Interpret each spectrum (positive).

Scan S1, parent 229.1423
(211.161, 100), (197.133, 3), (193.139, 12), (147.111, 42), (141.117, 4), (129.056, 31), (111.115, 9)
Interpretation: Best ion formula, uncertain: C12H21O4+. A better scan would help confirm this. Much of the strong signal is not assigned to this ion. Retention 0.1 min.

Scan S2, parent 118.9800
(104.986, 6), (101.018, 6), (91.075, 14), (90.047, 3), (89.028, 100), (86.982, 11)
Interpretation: Reads as inorganic or metal-containing ion. A better scan would help confirm this. Retention 0.2 min.

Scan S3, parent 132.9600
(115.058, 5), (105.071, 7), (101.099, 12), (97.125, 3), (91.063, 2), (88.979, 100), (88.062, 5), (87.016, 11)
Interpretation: Reads as inorganic or metal-containing ion. A better scan would help confirm this. Retention 0.3 min.

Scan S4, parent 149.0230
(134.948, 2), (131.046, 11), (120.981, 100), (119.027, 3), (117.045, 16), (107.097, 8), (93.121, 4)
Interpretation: Best ion formula, uncertain: C8H5O3+. A better scan would help confirm this. Much of the strong signal is not assigned to this ion. Retention 0.5 min.

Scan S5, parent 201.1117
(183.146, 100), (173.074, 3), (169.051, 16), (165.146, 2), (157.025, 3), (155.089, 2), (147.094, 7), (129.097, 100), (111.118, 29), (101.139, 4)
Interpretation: Best ion formula, uncertain: C10H17O4+. A better scan would help confirm this. Much of the strong signal is not assigned to this ion. Retention 0.6 min.

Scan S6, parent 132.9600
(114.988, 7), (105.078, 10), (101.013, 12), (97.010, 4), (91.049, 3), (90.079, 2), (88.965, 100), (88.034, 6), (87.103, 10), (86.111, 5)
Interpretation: Reads as inorganic or metal-containing ion. A better scan would help confirm this. Retention 0.8 min.

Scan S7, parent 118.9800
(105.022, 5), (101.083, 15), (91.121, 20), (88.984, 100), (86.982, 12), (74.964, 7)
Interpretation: Reads as inorganic or metal-containing ion. A better scan would help confirm this. Retention 1.0 min.

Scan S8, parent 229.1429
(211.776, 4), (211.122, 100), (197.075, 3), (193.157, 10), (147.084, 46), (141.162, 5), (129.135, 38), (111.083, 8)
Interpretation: Best ion formula, uncertain: C12H21O4+. A better scan would help confirm this. Much of the strong signal is not assigned to this ion. Retention 1.1 min.

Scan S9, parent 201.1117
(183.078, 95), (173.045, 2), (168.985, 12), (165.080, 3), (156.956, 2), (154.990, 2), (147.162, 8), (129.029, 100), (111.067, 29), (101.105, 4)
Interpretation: Best ion formula, uncertain: C10H17O4+. A better scan would help confirm this. Much of the strong signal is not assigned to this ion. Retention 1.1 min.

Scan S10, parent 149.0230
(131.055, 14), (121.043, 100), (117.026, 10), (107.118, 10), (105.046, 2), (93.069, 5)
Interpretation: Best ion formula, uncertain: C8H5O3+. A better scan would help confirm this. Much of the strong signal is not assigned to this ion. Retention 1.2 min.

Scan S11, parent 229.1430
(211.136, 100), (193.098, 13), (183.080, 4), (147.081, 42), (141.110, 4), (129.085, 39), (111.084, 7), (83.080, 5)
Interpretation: Likely formula C12H20O4 ([M+H]+, ion C12H21O4+). Retention 1.5 min.

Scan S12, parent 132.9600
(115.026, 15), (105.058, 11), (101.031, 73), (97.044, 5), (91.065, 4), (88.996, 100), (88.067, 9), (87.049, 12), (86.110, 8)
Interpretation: Reads as inorganic or metal-containing ion. A better scan would help confirm this. Retention 1.5 min.

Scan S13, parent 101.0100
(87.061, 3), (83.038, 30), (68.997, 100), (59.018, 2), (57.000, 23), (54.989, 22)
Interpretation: Reads as inorganic or metal-containing ion. A better scan would help confirm this. Retention 1.5 min.

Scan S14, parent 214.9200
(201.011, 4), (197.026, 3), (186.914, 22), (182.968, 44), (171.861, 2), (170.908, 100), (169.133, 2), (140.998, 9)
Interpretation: Reads as inorganic or metal-containing ion. Retention 1.6 min.

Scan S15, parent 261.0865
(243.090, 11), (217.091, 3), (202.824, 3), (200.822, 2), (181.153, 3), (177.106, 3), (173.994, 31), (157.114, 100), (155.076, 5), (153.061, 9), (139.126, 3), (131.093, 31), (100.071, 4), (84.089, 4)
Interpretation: The ion is C8H18N2NaO4S+. A better scan would help confirm this. Much of the strong signal is not assigned to this ion. Retention 1.8 min.

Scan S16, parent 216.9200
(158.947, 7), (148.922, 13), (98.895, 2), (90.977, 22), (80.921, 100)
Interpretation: Reads as inorganic or metal-containing ion. Retention 1.8 min.

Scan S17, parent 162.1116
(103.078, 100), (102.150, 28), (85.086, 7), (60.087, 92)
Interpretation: Best ion formula, uncertain: C7H16NO3+. A better scan would help confirm this. Much of the strong signal is not assigned to this ion. Retention 1.9 min.

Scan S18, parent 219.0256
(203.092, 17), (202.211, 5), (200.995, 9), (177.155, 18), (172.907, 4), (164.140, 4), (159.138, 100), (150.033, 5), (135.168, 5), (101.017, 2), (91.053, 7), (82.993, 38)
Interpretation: Reads as inorganic or metal-containing ion. A better scan would help confirm this. Retention 1.9 min.

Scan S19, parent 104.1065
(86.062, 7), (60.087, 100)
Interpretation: The ion is C5H14NO+. A better scan would help confirm this. Much of the strong signal is not assigned to this ion. Retention 1.9 min.

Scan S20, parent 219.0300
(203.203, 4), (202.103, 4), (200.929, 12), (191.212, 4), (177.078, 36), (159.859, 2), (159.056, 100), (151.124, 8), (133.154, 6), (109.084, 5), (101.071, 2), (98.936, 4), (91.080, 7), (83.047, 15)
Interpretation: Reads as inorganic or metal-containing ion. A better scan would help confirm this. Retention 1.9 min.

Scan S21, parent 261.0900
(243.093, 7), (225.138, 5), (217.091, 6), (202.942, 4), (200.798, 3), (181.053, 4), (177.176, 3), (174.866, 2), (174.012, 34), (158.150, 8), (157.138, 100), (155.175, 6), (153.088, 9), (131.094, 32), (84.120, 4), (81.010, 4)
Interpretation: Best ion formula, uncertain: C8H18N2NaO4S+. A better scan would help confirm this. Much of the strong signal is not assigned to this ion. Retention 1.9 min.

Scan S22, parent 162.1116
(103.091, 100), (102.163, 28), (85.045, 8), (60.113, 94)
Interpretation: Best ion formula, uncertain: C7H16NO3+. A better scan would help confirm this. Much of the strong signal is not assigned to this ion. Retention 1.9 min.

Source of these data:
Organism: Homo sapiens
MS platform: LTQ Orbitrap Velos (Thermo Scientific)
Material: maternal plasma
Dataset: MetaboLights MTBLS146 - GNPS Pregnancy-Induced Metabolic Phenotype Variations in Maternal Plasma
Tags: Homo sapiens
